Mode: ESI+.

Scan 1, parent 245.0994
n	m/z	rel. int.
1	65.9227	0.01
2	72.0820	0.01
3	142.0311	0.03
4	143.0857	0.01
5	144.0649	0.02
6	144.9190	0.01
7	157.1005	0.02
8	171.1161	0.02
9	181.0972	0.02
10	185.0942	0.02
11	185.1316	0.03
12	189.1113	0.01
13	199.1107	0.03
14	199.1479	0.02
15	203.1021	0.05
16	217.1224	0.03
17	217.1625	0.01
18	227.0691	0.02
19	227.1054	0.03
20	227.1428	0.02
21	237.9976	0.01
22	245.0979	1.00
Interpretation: Ion formula probably C9H18NaO6+. The call may need more than this one scan. Elutes at 80 s.

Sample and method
Source given for the study: environmental samples
Instrument: LTQ Orbitrap Elite
Material: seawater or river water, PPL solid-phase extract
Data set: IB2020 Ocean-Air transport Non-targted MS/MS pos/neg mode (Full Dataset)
